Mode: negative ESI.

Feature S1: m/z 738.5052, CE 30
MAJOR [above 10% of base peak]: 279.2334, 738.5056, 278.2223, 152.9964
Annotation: C41H73NO8P-; most likely C41H74NO8P as [M-H]-. No structure assigned. A better scan would help confirm this. Estimated probability 0.84. Retention time: 557 s.
Peak assignments: 152.9964: C3H6O5P-; 279.2334: C18H31O2-; 738.5056: C41H73NO8P- (precursor)

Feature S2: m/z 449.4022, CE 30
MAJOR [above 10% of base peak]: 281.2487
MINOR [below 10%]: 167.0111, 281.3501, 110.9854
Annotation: Candidate ion formulas, none certain: C29H53O3- 0.53. If right, neutral C29H54O3, [M-H]-. The spectrum may be mixed. Retention time: 540 s.

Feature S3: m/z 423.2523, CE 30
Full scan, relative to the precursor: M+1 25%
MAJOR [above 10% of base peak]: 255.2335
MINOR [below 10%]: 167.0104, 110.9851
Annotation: [M-H]- of C20H41O7P; a weak lead is CCCCCCCCCCCCCCCC(=O)OCC(O)COP(=O)(O)OC or something close to it. Estimated probability 0.55. Retention time: 541 s.
Peak assignments: 255.2335: C16H31O2-
Candidates for C20H41O7P [M-H]-, with the chance of each: CCCCCCCCCCCCCCCC(=O)OCC(O)COP(=O)(O)OC, p=55%; CCCCCCCCCCCCCCCC(=O)OC(CO)COP(=O)(O)OC (in silico), p=4%; (2-methoxy-3-phosphonooxypropyl) hexadecanoate, CCCCCCCCCCCCCCCC(=O)OCC(COP(=O)(O)O)OC, p=4%; something else, p=37%

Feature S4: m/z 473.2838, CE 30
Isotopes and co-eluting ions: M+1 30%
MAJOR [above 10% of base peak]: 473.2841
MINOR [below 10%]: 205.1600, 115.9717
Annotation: C28H42O4P-; most likely C28H43O4P as [M-H]-. No structure assigned. A better scan would help confirm this. Estimated probability 0.91. Retention time: 555 s.
Peak assignments: 205.1600: C14H21O-; 473.2841: C28H42O4P- (precursor)
Candidates for C28H43O4P [M-H]-, with the chance of each: bis(3,5-ditert-butyl-4-hydroxyphenyl)phosphinic acid, CC(C)(C)c1cc(P(=O)(O)c2cc(C(C)(C)C)c(O)c(C(C)(C)C)c2)cc(C(C)(C)C)c1O, p=15%; bis(2,4-ditert-butylphenyl) hydrogen phosphate, CC(C)(C)c1ccc(OP(=O)(O)Oc2ccc(C(C)(C)C)cc2C(C)(C)C)c(C(C)(C)C)c1, p=14%; CC(C)(C)CC(C)(C)c1ccc(OP(=O)(O)Oc2ccc(C(C)(C)CC(C)(C)C)cc2)cc1, p=5%; bis(4-octylphenyl) hydrogen phosphate, CCCCCCCCc1ccc(OP(=O)(O)Oc2ccc(CCCCCCCC)cc2)cc1, p=4%; something else, p=62%

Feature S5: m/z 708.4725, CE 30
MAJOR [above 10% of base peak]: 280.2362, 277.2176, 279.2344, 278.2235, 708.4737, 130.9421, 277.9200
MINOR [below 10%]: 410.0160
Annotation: Ion formula probably C40H68O8P-. The selected precursor is its M+1 isotope peak. Retention time: 566 s.

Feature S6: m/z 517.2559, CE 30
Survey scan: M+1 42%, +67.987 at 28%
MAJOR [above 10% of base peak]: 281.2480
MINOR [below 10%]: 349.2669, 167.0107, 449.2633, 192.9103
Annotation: C23H43NaO9P-; most likely C22H43O7P as [M-H+HCOONa]-. No structure assigned. This ion alone may not settle the call. Estimated probability 0.77. Retention time: 548 s.
Peak assignments: 281.2480: C18H33O2-

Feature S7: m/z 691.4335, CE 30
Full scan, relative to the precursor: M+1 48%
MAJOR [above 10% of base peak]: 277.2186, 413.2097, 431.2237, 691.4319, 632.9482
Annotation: Ion formula C39H64O8P-; adduct and structure open. A better scan would help confirm this. Retention time: 554 s.

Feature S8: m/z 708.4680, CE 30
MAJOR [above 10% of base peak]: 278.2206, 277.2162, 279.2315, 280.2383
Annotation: Ion formula probably C40H68O8P-. The selected precursor is its M+1 isotope peak. Retention time: 544 s.

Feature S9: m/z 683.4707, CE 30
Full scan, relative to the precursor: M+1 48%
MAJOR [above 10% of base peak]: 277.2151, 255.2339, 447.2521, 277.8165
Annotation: Ion formula C38H68O8P-; adduct and structure open. Retention time: 593 s.

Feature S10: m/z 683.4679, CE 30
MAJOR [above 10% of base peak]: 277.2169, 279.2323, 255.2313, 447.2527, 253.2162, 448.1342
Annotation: C38H68O8P-; most likely C38H69O8P as [M-H]-. No structure assigned. Estimated probability 0.93. Retention time: 557 s.
Peak assignments: 253.2162: C16H29O2-; 277.2169: C18H29O2-; 279.2323: C18H31O2-; 447.2527: C22H40O7P-
Candidates for C38H69O8P [M-H]-, with the chance of each: CCC=CCC=CCC=CCCCCCCCC(=O)OC(COC(=O)CCCCCCCCCCCCCCC)COP(=O)(O)OC, p=28%; CCC=CCC=CCC=CCCCCCCCC(=O)OCC(COP(=O)(O)OC)OC(=O)CCCCCCCCCCCCCCC (in silico), p=4%; something else, p=68%

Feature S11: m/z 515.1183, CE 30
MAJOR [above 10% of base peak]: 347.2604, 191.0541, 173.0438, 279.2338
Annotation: Ion formula C25H23O12-; adduct and structure open. A better scan would help confirm this. Some main peaks are unassigned, so the spectrum may be mixed. Retention time: 567 s.

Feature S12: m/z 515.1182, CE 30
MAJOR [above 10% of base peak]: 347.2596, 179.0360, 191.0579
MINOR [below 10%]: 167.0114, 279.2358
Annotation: Ion formula C25H23O12-; adduct and structure open. A better scan would help confirm this. Some main peaks are unassigned, so the spectrum may be mixed. The spectrum may be mixed. Retention time: 554 s.

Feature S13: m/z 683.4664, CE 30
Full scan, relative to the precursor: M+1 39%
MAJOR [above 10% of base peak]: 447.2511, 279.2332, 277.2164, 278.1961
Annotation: Ion formula probably C38H68O8P-. Estimated probability 0.78. Retention time: 568 s.
Peak assignments: 277.2164: C18H29O2-; 279.2332: C18H31O2-; 447.2511: C22H40O7P-

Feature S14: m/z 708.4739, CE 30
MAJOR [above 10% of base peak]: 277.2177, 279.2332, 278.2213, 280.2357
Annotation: C40H68O8P-; most likely C40H69O8P as [M-H]-. No structure assigned. Class: Glycerophospholipids. The selected precursor is its M+1 isotope peak. Estimated probability 0.87. Retention time: 592 s.

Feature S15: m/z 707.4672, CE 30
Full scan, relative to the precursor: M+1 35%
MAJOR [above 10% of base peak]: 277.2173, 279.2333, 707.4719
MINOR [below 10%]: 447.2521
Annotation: Probably PA 35:2, C38H71O8P, as [M+Na-2H]-. This ion alone may not settle the call. Estimated probability 0.75. Retention time: 553 s.
Peak assignments: 277.2173: C18H29O2-; 279.2333: C18H31O2-; 447.2521: C22H40O7P-

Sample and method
Source: Ipomoea batatas
Instrument: Shimadzu LCMS-9030
Method: reversed-phase C18, negative mode, Shimadzu LCMS-9030 qTOF
Strain: Bellevue
Material: leaves
Extract: 80% methanol
This injection: number: 3
Title: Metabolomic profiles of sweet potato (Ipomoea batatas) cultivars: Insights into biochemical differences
